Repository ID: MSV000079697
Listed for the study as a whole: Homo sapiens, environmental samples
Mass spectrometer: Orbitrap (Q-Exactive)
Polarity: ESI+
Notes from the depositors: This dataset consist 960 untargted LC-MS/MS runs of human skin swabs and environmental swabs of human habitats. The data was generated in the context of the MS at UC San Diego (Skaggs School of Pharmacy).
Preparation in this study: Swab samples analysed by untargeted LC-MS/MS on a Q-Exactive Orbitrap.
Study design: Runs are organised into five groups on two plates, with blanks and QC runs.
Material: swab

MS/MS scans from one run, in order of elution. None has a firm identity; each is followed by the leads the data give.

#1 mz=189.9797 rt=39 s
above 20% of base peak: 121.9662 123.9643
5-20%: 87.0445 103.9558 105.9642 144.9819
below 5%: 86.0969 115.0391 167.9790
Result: Likely inorganic or metal-containing ion. Confidence 0.80.

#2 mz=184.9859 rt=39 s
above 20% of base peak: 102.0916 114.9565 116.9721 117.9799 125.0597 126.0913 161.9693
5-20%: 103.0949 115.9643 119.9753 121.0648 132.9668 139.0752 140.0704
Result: Likely inorganic or metal-containing ion. This scan alone may not settle the call. Confidence 0.78.

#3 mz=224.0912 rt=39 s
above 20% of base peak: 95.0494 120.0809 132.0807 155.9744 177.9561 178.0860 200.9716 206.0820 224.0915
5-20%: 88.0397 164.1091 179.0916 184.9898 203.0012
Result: Tentative composition C11H14NO4+. Confidence 0.63.
Annotated peaks: 88.0397: C3H6NO2+ (C8H8O2 lost); 95.0494: C6H7O+ (C5H7NO3 lost); 120.0809: C8H10N+ (C3H4O4 lost); 132.0807: C9H10N+ (C2H4O4 lost); 178.0860: C10H12NO2+ (CH2O2 lost); 206.0820: C11H12NO3+ (H2O lost); 224.0915: C11H14NO4+ (precursor)

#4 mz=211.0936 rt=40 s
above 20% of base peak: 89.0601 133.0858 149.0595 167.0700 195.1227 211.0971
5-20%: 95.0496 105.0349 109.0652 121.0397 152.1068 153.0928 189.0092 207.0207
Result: Small ions: 89.0601 C4H9O2+. Possible markers: 89.0601 (polyethylene glycol unit).

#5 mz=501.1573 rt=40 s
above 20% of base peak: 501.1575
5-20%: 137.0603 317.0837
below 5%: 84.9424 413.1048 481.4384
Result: Likely formula C20H30O13 ([M+Na]+, ion C20H30NaO13+). Confidence 0.71.
Possible structures for C20H30O13 [M+Na]+ (probability): Kelampayoside A, COc1cc(OC2OC(COC3OCC(O)(CO)C3O)C(O)C(O)C2O)cc(OC)c1OC 0.28; something else 0.72
Annotated peaks: 137.0603: C8H9O2+; 317.0837: C11H18NaO9+ (C9H12O4 lost); 413.1048: C16H22NaO11+ (C4H8O2 lost); 501.1575: C20H30NaO13+ (precursor)

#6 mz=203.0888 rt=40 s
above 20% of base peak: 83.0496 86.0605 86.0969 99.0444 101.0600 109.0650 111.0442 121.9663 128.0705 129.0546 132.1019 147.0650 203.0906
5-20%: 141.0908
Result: Small ions: 86.0605 C4H8NO+.

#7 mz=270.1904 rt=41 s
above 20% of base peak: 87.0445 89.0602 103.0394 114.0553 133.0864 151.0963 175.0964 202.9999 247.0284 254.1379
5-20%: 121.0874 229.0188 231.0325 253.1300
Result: Tentative composition C11H28NO6+. This scan alone may not settle the call. Confidence 0.78.
Annotated peaks: 87.0445: C4H7O2+ (C7H21NO4 lost); 89.0602: C4H9O2+ (C7H19NO4 lost); 103.0394: C4H7O3+ (C7H21NO3 lost); 133.0864: C6H13O3+ (C5H15NO3 lost); 151.0963: C6H15O4+ (C5H13NO2 lost); 175.0964: C8H15O4+ (C3H13NO2 lost)

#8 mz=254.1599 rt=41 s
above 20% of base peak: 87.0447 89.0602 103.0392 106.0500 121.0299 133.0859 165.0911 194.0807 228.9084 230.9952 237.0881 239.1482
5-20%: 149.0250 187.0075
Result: Composition C10H24NO6+; not identified further. This scan alone may not settle the call.
